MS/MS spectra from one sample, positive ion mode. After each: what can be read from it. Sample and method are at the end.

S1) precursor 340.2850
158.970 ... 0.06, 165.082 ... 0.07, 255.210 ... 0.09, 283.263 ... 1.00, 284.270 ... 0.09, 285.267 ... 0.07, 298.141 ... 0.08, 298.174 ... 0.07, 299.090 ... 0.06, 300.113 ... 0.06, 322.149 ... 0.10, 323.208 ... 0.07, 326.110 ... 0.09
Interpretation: Tentative composition C20H38NO3+. Observed at 5.7 min.
Annotated peaks: 255.210 C19H27+ loss of CH11NO3; 283.263 C18H35O2+ loss of C2H3NO

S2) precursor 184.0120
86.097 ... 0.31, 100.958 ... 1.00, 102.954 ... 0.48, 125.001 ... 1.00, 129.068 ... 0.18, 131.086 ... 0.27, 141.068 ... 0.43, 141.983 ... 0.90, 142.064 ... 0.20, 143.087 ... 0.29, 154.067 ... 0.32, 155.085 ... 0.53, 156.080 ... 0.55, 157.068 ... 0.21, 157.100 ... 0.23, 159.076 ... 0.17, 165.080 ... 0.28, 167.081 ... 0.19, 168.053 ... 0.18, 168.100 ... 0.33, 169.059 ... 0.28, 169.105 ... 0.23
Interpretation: Likely inorganic or metal-containing ion. This scan alone may not settle the call. Observed at 5.7 min.

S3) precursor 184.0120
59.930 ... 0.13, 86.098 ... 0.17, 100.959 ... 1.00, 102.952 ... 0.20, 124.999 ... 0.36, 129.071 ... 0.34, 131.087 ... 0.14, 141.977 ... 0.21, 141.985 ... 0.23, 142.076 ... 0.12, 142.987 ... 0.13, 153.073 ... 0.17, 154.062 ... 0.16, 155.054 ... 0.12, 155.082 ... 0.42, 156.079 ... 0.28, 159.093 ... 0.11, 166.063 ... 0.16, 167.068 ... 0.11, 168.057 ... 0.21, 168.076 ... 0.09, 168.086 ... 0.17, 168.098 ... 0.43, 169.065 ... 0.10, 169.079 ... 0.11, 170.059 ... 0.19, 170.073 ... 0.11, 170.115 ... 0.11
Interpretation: Likely inorganic or metal-containing ion. This scan alone may not settle the call. Observed at 5.7 min.

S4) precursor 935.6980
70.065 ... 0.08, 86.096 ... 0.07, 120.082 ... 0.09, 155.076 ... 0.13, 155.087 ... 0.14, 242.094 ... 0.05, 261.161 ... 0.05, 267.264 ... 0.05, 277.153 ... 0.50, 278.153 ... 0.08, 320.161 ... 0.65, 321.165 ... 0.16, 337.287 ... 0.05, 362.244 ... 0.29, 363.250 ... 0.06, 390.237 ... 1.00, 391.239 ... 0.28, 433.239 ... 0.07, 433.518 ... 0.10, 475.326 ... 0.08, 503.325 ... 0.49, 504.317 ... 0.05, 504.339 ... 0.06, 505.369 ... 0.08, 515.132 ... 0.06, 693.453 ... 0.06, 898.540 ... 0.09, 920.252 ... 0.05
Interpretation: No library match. Formula: undetermined. By mass alone: 120.082 C8H10N+, 70.065 C4H8N+. Observed at 5.9 min.

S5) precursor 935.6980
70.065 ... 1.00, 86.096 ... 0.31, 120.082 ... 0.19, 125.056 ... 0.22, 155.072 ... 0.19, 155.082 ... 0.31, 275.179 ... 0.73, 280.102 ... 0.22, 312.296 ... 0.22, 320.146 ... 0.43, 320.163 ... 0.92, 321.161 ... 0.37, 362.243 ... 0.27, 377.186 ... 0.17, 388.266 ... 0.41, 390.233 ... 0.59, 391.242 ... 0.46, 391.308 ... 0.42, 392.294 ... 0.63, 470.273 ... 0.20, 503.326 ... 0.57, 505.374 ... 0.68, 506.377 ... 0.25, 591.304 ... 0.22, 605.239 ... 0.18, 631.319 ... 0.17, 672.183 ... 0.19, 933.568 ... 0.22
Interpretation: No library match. Formula: undetermined. By mass alone: 155.082 C7H11N2O2+, 120.082 C8H10N+, 86.096 C5H12N+, 70.065 C4H8N+. Commonly read as 120.082 (phenylalanine immonium), 86.096 (leucine or isoleucine immonium), 70.065 (proline immonium), though other structures fit. Observed at 5.9 min.

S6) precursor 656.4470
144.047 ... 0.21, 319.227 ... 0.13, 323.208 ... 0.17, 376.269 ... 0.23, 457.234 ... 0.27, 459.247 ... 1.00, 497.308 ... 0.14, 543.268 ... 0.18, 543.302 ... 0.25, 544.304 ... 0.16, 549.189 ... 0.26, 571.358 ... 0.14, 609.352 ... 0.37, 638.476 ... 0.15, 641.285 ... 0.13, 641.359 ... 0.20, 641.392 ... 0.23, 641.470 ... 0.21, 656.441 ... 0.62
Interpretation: Tentative composition C44H59NNaO2+. This ion alone may not settle the call. Observed at 5.9 min.

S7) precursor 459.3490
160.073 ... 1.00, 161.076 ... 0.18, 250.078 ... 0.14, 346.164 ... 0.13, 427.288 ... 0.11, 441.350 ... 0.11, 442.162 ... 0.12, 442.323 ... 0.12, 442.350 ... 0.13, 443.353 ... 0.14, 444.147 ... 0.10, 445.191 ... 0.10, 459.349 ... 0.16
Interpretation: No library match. Ranked ion formulas (unconfirmed): C29H47O4+ (score 0.11, explains 36%). Mass differences fit NH3 to 442.323. Observed at 6.0 min.

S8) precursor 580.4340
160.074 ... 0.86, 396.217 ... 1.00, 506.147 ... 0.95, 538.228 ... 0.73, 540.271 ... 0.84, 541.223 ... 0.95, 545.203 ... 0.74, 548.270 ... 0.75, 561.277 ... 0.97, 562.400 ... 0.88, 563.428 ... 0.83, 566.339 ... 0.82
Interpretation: Tentative composition C30H63NO7P+. Observed at 6.0 min.

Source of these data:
Source: Lecanicillium psalliotae
Mass spectrometer: Xevo TQ MS
Medium: coffee
Strain: H35
Study: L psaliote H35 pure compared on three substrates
